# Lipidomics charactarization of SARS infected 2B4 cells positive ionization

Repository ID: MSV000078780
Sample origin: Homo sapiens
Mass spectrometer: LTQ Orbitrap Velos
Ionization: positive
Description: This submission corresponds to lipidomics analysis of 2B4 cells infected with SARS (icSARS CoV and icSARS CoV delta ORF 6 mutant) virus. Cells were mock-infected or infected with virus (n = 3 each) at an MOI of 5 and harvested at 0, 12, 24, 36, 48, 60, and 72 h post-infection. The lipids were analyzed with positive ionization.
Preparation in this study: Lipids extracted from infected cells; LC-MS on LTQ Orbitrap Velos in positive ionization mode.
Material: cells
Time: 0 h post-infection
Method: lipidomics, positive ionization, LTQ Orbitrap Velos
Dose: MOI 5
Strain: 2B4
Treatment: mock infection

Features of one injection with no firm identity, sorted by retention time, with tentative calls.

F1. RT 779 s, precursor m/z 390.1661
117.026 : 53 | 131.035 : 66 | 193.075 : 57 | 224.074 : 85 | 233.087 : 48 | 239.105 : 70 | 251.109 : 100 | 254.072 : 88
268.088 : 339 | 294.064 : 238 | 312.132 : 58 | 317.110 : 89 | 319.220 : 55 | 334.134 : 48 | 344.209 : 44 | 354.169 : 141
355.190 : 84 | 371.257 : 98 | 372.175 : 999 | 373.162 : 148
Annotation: Ion formula C24H24NO4+; adduct and structure open. A better scan would help confirm this.

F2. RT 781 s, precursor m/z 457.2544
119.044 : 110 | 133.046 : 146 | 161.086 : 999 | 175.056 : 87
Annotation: Ion formula probably C27H37O6+. A better scan would help confirm this. Some main peaks are unassigned, so the spectrum may be mixed.

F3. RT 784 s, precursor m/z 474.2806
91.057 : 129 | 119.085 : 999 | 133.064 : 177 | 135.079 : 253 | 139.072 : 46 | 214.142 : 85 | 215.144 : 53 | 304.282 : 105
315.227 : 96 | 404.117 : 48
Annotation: Ion formula probably C27H40NO6+. A better scan would help confirm this. (p = 0.77).
Assigned peaks: 119.085 C9H11+; 133.064 C9H9O+; 135.079 C9H11O+; 214.142 C11H20NO3+
